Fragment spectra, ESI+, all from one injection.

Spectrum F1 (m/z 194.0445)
72.0815 : 252
100.0760 : 54
123.0111 : 97
146.0810 : 130
147.0552 : 53
148.0391 : 999 C8H6NO2+ (loss of CH2O2)
149.0424 : 94
150.0548 : 103 C8H8NO2+ (loss of CO2)
194.0446 : 618 C9H8NO4+ (precursor)
What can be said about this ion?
[M+H]+ of C9H7NO4, probably Dopachrome, O=C1C=C2CC(C(=O)O)NC2=CC1=O. (p = 0.71). It comes off at 461 s. Energy setting: 30.
Structure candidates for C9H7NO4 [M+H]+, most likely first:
- Dopachrome, O=C1C=C2CC(C(=O)O)NC2=CC1=O 0.71
- not listed 0.29

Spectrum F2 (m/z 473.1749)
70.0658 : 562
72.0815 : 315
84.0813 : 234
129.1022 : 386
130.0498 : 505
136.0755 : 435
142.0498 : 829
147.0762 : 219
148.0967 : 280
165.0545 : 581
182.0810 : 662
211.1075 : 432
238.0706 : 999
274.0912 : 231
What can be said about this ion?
By mass alone: 148.0967 C6H14NO3+, 147.0762 C5H11N2O3+, 142.0498 C6H8NO3+, 130.0498 C5H8NO3+, 84.0813 C5H10N+, 72.0815 C4H10N+, 70.0658 C4H8N+. Commonly read as 84.0813 (lysine or pipecolate immonium), 70.0658 (proline immonium), though other structures fit. Candidate ion formulas, none certain: C20H29N2O11+, score 0.36. It comes off at 460 s. Energy setting: 30.

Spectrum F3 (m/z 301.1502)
70.0658 : 999 C4H8N+
74.0243 : 147 C2H4NO2+
84.0813 : 166 C5H10N+
105.9782 : 395 CNO5+
129.1022 : 203 C6H13N2O+
133.0607 : 140 C4H9N2O3+
141.1021 : 490 C7H13N2O+
151.9833 : 661
162.0217 : 407
164.0284 : 659
169.0969 : 361 C8H13N2O2+
204.0976 : 167 C7H14N3O4+ (loss of C5H7NO)
212.0947 : 150
256.1282 : 165 C11H18N3O4+ (loss of CH3NO)
What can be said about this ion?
Tentatively Pro-Ala-Asn, CC(NC(=O)C1CCCN1)C(=O)NC(CC(N)=O)C(=O)O or a related isomer (C12H20N4O5, [M+H]+). Class: Peptidomimetics. (p = 0.52). It comes off at 469 s. Energy setting: 30.
Structure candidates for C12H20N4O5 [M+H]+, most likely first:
- Pro-Ala-Asn, CC(NC(=O)C1CCCN1)C(=O)NC(CC(N)=O)C(=O)O 0.50
- not listed 0.50

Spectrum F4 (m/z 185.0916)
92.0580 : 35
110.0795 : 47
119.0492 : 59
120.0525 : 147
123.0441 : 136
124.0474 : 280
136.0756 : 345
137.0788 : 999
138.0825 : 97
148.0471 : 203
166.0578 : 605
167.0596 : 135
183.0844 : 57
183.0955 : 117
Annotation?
Tentative composition C8H13N2O3+. The call may need more than this one scan. Much of the strong signal is not assigned to this ion. It comes off at 459 s. Energy setting: 30.

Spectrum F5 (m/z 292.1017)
70.0658 : 341 C4H8N+
114.0551 : 274 C5H8NO2+
116.0708 : 179 C5H10NO2+
127.0390 : 209 C6H7O3+
130.0498 : 301 C5H8NO3+
142.0498 : 999 C6H8NO3+
146.0269 : 323
152.9912 : 186
160.0425 : 172
172.0602 : 181 C7H10NO4+
201.1020 : 172
238.0705 : 249 C11H12NO5+ (loss of 3 H2O)
247.1073 : 629
290.1342 : 634
Annotation?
Tentative composition C11H18NO8+. (p = 0.65). It comes off at 471 s. Energy setting: 30.

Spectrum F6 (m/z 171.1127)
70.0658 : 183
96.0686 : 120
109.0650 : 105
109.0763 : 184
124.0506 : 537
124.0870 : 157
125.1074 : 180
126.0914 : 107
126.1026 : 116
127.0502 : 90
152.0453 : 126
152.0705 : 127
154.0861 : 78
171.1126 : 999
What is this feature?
Ion C8H15N2O2+, likely [M+H]+ of C8H14N2O2; structure open. It comes off at 466 s. Energy setting: 30.

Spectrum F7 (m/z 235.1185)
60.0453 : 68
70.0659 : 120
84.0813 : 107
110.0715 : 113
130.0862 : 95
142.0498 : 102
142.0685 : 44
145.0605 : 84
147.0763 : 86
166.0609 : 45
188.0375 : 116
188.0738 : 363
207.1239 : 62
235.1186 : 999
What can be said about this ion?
Tentative composition C11H15N4O2+. The call may need more than this one scan. It comes off at 467 s. Energy setting: 30.

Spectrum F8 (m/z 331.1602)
70.0658 : 753 C4H8N+
84.0813 : 287 C5H10N+
105.9782 : 507 CNO5+
110.0714 : 297 C5H8N3+
115.0867 : 305 C5H11N2O+
116.0707 : 386 C5H10NO2+
117.9958 : 346
151.9833 : 553
177.9988 : 325
192.0322 : 935
195.0423 : 577
218.1244 : 614
288.2023 : 368
331.1606 : 999 C13H23N4O6+ (precursor)
What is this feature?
Ion C13H23N4O6+, likely [M+H]+ of C13H22N4O6; structure open. A better scan would help confirm this. (p = 0.75) The spectrum may be mixed. It comes off at 473 s. Energy setting: 30.

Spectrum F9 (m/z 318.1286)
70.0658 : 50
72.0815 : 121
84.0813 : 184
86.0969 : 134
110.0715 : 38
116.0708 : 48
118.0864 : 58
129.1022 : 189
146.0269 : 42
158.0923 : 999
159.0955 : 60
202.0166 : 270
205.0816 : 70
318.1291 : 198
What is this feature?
Candidate ion formulas, none certain: C12H20N3O7+, score 0.60. The first would be C12H19N3O7 as [M+H]+. If C12H20N3O7+: fragments: 205.0816 C7H13N2O5+, 158.0923 C6H12N3O2+, 129.1022 C6H13N2O+, 118.0864 C5H12NO2+, 116.0708 C5H10NO2+, 86.0969 C5H12N+, 84.0813 C5H10N+, 72.0815 C4H10N+, 70.0658 C4H8N+. It comes off at 457 s. Energy setting: 30.

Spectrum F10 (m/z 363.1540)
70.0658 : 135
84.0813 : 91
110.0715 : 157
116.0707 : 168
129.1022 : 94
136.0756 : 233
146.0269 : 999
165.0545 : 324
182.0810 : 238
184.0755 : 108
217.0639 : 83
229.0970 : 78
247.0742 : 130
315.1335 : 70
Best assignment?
Tentative composition C18H23N2O6+. This ion alone may not settle the call. It comes off at 462 s. Energy setting: 30.

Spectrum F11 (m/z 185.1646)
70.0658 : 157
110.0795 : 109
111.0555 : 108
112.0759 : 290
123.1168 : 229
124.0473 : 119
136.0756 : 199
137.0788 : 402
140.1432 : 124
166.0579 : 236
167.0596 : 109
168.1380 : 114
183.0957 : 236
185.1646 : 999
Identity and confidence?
Tentative composition C10H21N2O+. It comes off at 477 s. Energy setting: 30.

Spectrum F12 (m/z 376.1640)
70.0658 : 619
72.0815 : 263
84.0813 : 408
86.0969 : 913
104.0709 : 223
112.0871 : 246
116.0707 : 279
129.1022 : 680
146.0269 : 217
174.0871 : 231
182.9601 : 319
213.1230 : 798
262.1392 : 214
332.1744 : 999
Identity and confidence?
Losses from the precursor: CO2 to 332.1744. By mass alone: 174.0871 C6H12N3O3+, 116.0707 C5H10NO2+, 104.0709 C4H10NO2+, 86.0969 C5H12N+, 84.0813 C5H10N+, 72.0815 C4H10N+, 70.0658 C4H8N+. Commonly read as 86.0969 (leucine or isoleucine immonium), 84.0813 (lysine or pipecolate immonium), 70.0658 (proline immonium), though other structures fit. It comes off at 475 s. Energy setting: 30.

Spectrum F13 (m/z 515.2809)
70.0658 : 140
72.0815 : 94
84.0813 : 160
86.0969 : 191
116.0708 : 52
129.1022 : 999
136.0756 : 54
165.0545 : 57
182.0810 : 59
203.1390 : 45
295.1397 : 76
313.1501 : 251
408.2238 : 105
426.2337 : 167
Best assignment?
By mass alone: 116.0708 C5H10NO2+, 86.0969 C5H12N+, 84.0813 C5H10N+, 72.0815 C4H10N+, 70.0658 C4H8N+. Commonly read as 86.0969 (leucine or isoleucine immonium), 84.0813 (lysine or pipecolate immonium), though other structures fit. It comes off at 474 s. Energy setting: 30.

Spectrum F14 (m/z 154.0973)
70.0658 : 162 C4H8N+ (loss of C3H4N2O)
90.0821 : 52
96.9239 : 54
97.0764 : 169 C5H9N2+ (loss of C2H3NO)
98.9845 : 51
108.0447 : 53 C6H6NO+ (loss of CH6N2)
108.1054 : 52
110.0715 : 123 C5H8N3+ (loss of C2H4O)
111.0806 : 52
125.0710 : 90 C6H9N2O+ (loss of CH3N)
126.0913 : 69
137.0708 : 52 C7H9N2O+ (loss of NH3)
152.0705 : 75
154.0973 : 999 C7H12N3O+ (precursor)
What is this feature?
Ion C7H12N3O+, likely [M+H]+ of C7H11N3O; structure open. (p = 0.81). It comes off at 470 s. Energy setting: 30.

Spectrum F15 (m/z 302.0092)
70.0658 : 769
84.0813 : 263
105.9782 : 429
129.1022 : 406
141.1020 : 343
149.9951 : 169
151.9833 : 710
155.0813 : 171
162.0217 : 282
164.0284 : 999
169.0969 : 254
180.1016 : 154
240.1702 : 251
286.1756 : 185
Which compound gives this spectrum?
By mass alone: 84.0813 C5H10N+, 70.0658 C4H8N+. Commonly read as 84.0813 (lysine or pipecolate immonium), 70.0658 (proline immonium), though other structures fit. It comes off at 472 s. Energy setting: 30.

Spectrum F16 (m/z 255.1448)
70.0658 : 118 C4H8N+
84.0813 : 121 C5H10N+
109.0762 : 127 C6H9N2+
110.0715 : 117 C5H8N3+
112.0871 : 152 C5H10N3+
124.0394 : 324 C6H6NO2+
136.9725 : 84
158.0922 : 157 C6H12N3O2+ (loss of C5H7NO)
196.0714 : 123 C8H10N3O3+ (loss of C3H9N)
208.0965 : 93
210.0871 : 117 C9H12N3O3+ (loss of C2H7N)
236.1389 : 162
238.1179 : 142 C11H16N3O3+ (loss of NH3)
255.1447 : 999 C11H19N4O3+ (precursor)
Best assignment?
Tentative composition C11H19N4O3+. (p = 0.65). It comes off at 455 s. Energy setting: 30.

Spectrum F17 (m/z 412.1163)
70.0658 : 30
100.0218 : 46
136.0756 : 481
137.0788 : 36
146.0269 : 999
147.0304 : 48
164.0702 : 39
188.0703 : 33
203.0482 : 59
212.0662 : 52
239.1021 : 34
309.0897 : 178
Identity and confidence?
Candidate ion formulas, none certain: C17H22N3O7S+, score 0.52. The first would be C17H21N3O7S as [M+H]+. If C17H22N3O7S+: main product ions: 309.0897 C14H17N2O4S+, 212.0662 C8H10N3O4+, 146.0269 C5H8NO2S+, 136.0756 C8H10NO+, 100.0218 C4H6NS+. It comes off at 464 s. Energy setting: 30.

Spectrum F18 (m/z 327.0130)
78.9676 : 35
86.0064 : 85 C3H4NS+
122.0093 : 37
132.0113 : 999 C4H6NO2S+
133.0147 : 42
148.0061 : 119 C4H6NO3S+
150.9880 : 126 C4H7O2S2+
168.0145 : 160 C4H10NO2S2+
233.0045 : 46 C7H9N2O3S2+ (loss of C2H6O2S)
279.0099 : 109 C8H11N2O5S2+ (loss of CH4S)
Annotation?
Ion C9H15N2O5S3+, likely [M+H]+ of C9H14N2O5S3; structure open. Class: Carboxylic acids and derivatives. (p = 0.84). It comes off at 466 s. Energy setting: 30.

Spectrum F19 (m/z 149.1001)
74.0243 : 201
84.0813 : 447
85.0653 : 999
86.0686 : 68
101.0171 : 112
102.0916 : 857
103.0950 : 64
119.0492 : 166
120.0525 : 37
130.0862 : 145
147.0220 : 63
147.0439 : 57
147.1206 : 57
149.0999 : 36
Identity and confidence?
Ion formula C6H14NO3+; adduct and structure open. What was isolated is the M+1 isotope of that ion. (p = 0.98). It comes off at 461 s. Energy setting: 30.

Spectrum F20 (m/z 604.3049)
70.0658 : 134 C4H8N+
72.0815 : 83 C4H10N+
86.0969 : 71 C5H12N+
88.0640 : 74
129.1022 : 177 C6H13N2O+
177.0434 : 577 C10H6N2Na+
179.0403 : 402
182.0809 : 81 C9H12NO3+
244.1292 : 72
390.1743 : 130
408.1839 : 74
505.2375 : 399 C21H34N6NaO7+ (loss of C5H9NO)
506.2396 : 85
604.3060 : 999 C26H43N7NaO8+ (precursor)
What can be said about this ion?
Ion C26H43N7NaO8+, likely [M+Na]+ of C26H43N7O8; structure open. This ion alone may not settle the call. (p = 0.87). It comes off at 454 s. Energy setting: 30.

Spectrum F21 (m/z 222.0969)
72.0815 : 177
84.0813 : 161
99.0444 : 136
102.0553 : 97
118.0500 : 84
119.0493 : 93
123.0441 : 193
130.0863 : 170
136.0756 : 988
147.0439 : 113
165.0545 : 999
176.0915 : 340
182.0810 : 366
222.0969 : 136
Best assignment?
Ion C8H16NO6+, likely [M+H]+ of C8H15NO6; structure open. It comes off at 466 s. Energy setting: 30.

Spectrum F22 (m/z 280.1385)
70.0658 : 30 C4H8N+
118.0863 : 39 C5H12NO2+
120.0808 : 70 C8H10N+
130.0862 : 40 C6H12NO2+
132.0113 : 50
133.0147 : 29
146.1084 : 58
148.0336 : 53
148.1330 : 36 C7H18NO2+
175.9832 : 48
176.0373 : 53
204.1227 : 35 C9H18NO4+ (loss of C2H4O3)
234.1332 : 130 C10H20NO5+ (loss of CH2O2)
280.1389 : 999 C11H22NO7+ (precursor)
Identity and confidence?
Tentative composition C11H22NO7+. (p = 0.82). It comes off at 456 s. Energy setting: 30.
Structure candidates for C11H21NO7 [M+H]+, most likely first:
- CC(C)C(NCC(=O)C(O)C(O)C(O)CO)C(=O)O 0.29
- Fructosyl valine, CC(C)C(NC1(CO)OC(CO)C(O)C1O)C(=O)O 0.08
- CC(C)C(N)C(=O)OCC1OC(O)C(O)C(O)C1O 0.07
- not listed 0.56

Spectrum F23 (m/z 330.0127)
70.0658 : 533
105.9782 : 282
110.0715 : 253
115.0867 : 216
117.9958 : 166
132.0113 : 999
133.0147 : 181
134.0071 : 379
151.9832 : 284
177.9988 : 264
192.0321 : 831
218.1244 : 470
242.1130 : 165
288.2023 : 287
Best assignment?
By mass alone: 115.0867 C5H11N2O+, 70.0658 C4H8N+. Commonly read as 70.0658 (proline immonium), though other structures fit. It comes off at 474 s. Energy setting: 30.

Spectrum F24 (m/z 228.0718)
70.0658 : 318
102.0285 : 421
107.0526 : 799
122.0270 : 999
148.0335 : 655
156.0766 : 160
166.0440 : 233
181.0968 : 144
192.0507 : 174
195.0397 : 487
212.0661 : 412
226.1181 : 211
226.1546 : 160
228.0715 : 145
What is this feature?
Losses from the precursor: 2 H2O to 192.0507. By mass alone: 156.0766 C6H10N3O2+. It comes off at 457 s. Energy setting: 30.

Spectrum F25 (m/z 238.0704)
84.0449 : 150 C4H6NO+
109.0286 : 96 C6H5O2+
114.0551 : 442 C5H8NO2+
130.0498 : 130 C5H8NO3+
134.0269 : 68
142.0497 : 999 C6H8NO3+ (loss of C5H4O2)
143.0530 : 72
164.0703 : 219 C9H10NO2+ (loss of C2H2O3)
192.0652 : 147 C10H10NO3+ (loss of CH2O2)
193.1333 : 489
212.1278 : 74
221.0917 : 326
221.1280 : 97
238.0707 : 172 C11H12NO5+ (precursor)
What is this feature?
Tentatively O=C(CN1C(=O)CCC1C(=O)O)c1ccco1 or a related isomer (C11H11NO5, [M+H]+). (p = 0.51). It comes off at 475 s. Energy setting: 30.
Structure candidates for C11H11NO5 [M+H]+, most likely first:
- O=C(CN1C(=O)CCC1C(=O)O)c1ccco1 0.36
- not listed 0.64

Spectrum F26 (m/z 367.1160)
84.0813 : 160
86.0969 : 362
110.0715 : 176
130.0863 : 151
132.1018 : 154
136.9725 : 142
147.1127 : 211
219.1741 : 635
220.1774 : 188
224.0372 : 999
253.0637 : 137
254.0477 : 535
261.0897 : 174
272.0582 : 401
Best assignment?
By mass alone: 147.1127 C6H15N2O2+, 86.0969 C5H12N+, 84.0813 C5H10N+. Commonly read as 86.0969 (leucine or isoleucine immonium), 84.0813 (lysine or pipecolate immonium), though other structures fit. It comes off at 458 s. Energy setting: 30.

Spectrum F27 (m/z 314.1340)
70.0659 : 440 C4H8N+
84.0813 : 395 C5H10N+
110.0715 : 282 C5H8N3+
116.0708 : 316 C5H10NO2+
133.0607 : 254 C4H9N2O3+
136.0756 : 733 C8H10NO+
138.0549 : 432 C7H8NO2+
165.0545 : 999 C9H9O3+
182.0810 : 644 C9H12NO3+
184.0603 : 805 C8H10NO4+
208.0096 : 249
240.1015 : 385
267.0970 : 273 C12H15N2O5+ (loss of CH5NO)
314.1341 : 287 C13H20N3O6+ (precursor)
Which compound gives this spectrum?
Ion C13H20N3O6+, likely [M+NH4]+ of C13H16N2O6; structure open. (p = 0.70). It comes off at 456 s. Energy setting: 30.

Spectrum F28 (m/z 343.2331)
70.0658 : 112 C4H8N+
72.0815 : 108 C4H10N+
84.0813 : 122 C5H10N+
110.0714 : 31
116.0707 : 235 C5H10NO2+
129.1022 : 999 C6H13N2O+
130.1054 : 62
183.1489 : 63 C10H19N2O+
201.1231 : 37
210.1598 : 33
215.1386 : 36
228.1702 : 113 C11H22N3O2+
343.2328 : 33 C16H31N4O4+ (precursor)
Best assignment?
Tentatively Lys-Val-Pro, CC(C)C(NC(=O)C(N)CCCCN)C(=O)N1CCCC1C(=O)O or a related isomer (C16H30N4O4, [M+H]+). Class: Carboxylic acids and derivatives. (p = 0.68). It comes off at 464 s. Energy setting: 30.
Structure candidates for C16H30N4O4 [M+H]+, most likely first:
- Lys-Val-Pro, CC(C)C(NC(=O)C(N)CCCCN)C(=O)N1CCCC1C(=O)O 0.68
- not listed 0.32

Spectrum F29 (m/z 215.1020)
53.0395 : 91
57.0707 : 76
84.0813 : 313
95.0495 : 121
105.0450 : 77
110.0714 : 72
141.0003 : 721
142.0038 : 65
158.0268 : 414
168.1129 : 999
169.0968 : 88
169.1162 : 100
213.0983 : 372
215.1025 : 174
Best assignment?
By mass alone: 95.0495 C6H7O+, 84.0813 C5H10N+, 57.0707 C4H9+, 53.0395 C4H5+. Commonly read as 84.0813 (lysine or pipecolate immonium), though other structures fit. The spectrum may be mixed. It comes off at 463 s. Energy setting: 30.

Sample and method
Source: Mus musculus gut microbiota
Acquired on: Thermo Q Exactive Orbitrap
Run details: material: culture medium of fecal microbiota; time: 24 h; dose: 4 g/L; method: HILIC positive mode; treatment: 13C-cellulose; chromatography: HILIC; SeQuant ZIC-HILIC (150 x 2.1mm, 5um)
Title: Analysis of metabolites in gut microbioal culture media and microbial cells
